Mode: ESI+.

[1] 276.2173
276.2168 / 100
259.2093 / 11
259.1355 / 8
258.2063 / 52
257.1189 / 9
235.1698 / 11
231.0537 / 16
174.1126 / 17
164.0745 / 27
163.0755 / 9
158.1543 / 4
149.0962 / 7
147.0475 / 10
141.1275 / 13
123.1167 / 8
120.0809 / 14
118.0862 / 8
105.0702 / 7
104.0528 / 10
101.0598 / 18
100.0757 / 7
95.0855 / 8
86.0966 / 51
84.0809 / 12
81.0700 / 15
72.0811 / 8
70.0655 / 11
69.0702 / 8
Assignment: Ion formula probably C14H30NO4+. It comes off at 2.2 min.
Fragment ions: 276.2168 C14H30NO4+ precursor; 258.2063 C14H28NO3+ (loss of H2O); 174.1126 C8H16NO3+; 158.1543 C9H20NO+; 149.0962 C10H13O+; 141.1275 C9H17O+; 123.1167 C9H15+; 120.0809 C8H10N+; 118.0862 C5H12NO2+; 105.0702 C8H9+; 101.0598 C5H9O2+; 100.0757 C5H10NO+; 95.0855 C7H11+; 86.0966 C5H12N+; 84.0809 C5H10N+; 81.0700 C6H9+; 72.0811 C4H10N+; 70.0655 C4H8N+; 69.0702 C5H9+

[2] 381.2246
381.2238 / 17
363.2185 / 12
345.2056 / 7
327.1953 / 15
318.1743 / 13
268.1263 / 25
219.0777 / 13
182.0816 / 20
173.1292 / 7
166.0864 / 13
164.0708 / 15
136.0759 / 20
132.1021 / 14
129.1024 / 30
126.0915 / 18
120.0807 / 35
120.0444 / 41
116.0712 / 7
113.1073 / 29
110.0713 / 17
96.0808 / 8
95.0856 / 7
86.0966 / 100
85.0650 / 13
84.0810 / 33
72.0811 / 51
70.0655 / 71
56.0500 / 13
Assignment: Small ions: 120.0807 C8H10N+, 116.0712 C5H10NO2+, 113.1073 C6H13N2+, 96.0808 C6H10N+, 95.0856 C7H11+, 86.0966 C5H12N+, 84.0810 C5H10N+, 72.0811 C4H10N+, 70.0655 C4H8N+, 56.0500 C3H6N+. No confident formula. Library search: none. It comes off at 2.3 min.

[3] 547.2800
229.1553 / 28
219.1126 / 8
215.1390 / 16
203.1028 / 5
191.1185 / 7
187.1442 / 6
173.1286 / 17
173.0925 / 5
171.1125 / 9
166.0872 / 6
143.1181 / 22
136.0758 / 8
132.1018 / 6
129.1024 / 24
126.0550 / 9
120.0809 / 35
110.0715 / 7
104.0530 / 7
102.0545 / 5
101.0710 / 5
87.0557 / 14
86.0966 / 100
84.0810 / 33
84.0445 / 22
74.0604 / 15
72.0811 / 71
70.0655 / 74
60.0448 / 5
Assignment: Small ions: 166.0872 C9H12NO2+, 120.0809 C8H10N+, 101.0710 C4H9N2O+, 87.0557 C3H7N2O+, 86.0966 C5H12N+, 84.0810 C5H10N+, 84.0445 C4H6NO+, 74.0604 C3H8NO+, 72.0811 C4H10N+, 70.0655 C4H8N+, 60.0448 C2H6NO+. No confident formula. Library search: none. It comes off at 2.3 min.

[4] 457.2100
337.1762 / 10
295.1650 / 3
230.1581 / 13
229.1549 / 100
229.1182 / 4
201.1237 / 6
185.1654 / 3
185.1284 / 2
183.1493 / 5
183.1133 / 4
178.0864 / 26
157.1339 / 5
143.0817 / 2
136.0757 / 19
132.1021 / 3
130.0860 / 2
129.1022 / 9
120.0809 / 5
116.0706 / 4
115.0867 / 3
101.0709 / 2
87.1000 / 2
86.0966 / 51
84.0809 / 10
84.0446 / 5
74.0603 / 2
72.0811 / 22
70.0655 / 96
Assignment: Small ions: 157.1339 C8H17N2O+, 120.0809 C8H10N+, 86.0966 C5H12N+, 84.0809 C5H10N+, 72.0811 C4H10N+, 70.0655 C4H8N+. No confident formula. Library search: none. It comes off at 2.3 min.

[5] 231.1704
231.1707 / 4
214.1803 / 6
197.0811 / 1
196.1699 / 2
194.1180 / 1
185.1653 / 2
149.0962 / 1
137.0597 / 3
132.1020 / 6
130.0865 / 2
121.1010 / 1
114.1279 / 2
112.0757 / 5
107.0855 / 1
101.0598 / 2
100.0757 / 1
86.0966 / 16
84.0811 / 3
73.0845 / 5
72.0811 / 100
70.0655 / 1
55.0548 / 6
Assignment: Ion C11H23N2O3+, likely [M+H]+ of C11H22N2O3; structure open. Likely class: Carboxylic acids and derivatives. It comes off at 2.2 min.
Ranked candidates for C11H22N2O3 [M+H]+: Valylleucine, CC(C)CC(NC(=O)C(N)C(C)C)C(=O)O, p=0.12; ValylIsoleucine, CCC(C)C(NC(=O)C(N)C(C)C)C(=O)O, p=0.07; other, p=0.81
Fragment ions: 231.1707 C11H23N2O3+ precursor; 132.1020 C6H14NO2+ (loss of C5H9NO); 112.0757 C6H10NO+; 86.0966 C5H12N+; 72.0811 C4H10N+; 55.0548 C4H7+

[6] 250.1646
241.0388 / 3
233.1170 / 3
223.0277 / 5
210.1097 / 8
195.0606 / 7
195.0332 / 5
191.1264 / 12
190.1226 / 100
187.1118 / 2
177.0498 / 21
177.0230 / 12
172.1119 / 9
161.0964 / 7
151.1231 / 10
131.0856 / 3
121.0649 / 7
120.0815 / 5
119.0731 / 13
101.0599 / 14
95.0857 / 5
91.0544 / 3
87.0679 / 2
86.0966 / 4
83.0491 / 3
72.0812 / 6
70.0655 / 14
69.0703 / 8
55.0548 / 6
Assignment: Small ions: 151.1231 C9H15N2+, 72.0812 C4H10N+, 70.0655 C4H8N+, 69.0703 C5H9+, 55.0548 C4H7+. No confident formula. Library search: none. It comes off at 2.2 min.

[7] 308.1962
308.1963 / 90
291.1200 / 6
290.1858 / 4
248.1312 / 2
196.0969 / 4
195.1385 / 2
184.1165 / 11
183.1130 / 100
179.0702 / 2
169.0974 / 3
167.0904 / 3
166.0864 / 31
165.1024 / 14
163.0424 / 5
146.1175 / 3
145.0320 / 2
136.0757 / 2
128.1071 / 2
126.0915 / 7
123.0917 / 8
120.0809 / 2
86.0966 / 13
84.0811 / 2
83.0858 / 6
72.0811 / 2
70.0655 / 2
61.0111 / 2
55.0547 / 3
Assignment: Ion formula probably C16H26N3O3+. It comes off at 2.3 min.
Fragment ions: 308.1963 C16H26N3O3+ precursor; 290.1858 C16H24N3O2+ (loss of H2O); 183.1130 C9H15N2O2+; 166.0864 C9H12NO2+; 165.1024 C9H13N2O+; 126.0915 C7H12NO+; 123.0917 C7H11N2+; 86.0966 C5H12N+; 83.0858 C6H11+

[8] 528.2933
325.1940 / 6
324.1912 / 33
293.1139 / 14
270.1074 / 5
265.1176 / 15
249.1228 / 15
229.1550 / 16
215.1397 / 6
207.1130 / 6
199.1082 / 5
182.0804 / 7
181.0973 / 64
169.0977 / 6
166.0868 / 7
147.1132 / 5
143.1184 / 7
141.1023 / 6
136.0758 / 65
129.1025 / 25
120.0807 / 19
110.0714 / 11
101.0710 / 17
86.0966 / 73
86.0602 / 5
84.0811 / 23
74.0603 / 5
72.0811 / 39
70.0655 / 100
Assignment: Small ions: 143.1184 C7H15N2O+, 120.0807 C8H10N+, 101.0710 C4H9N2O+, 86.0966 C5H12N+, 84.0811 C5H10N+, 74.0603 C3H8NO+, 72.0811 C4H10N+, 70.0655 C4H8N+. No confident formula. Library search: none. It comes off at 2.2 min.

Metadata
Organism: Rattus norvegicus
Acquired on: Q Exactive
Preparation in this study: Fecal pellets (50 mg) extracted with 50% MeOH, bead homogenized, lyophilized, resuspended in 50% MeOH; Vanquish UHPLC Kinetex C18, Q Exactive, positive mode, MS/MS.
Material: feces
Title: ONR RatStudy
Tags: Sleep Deprivation
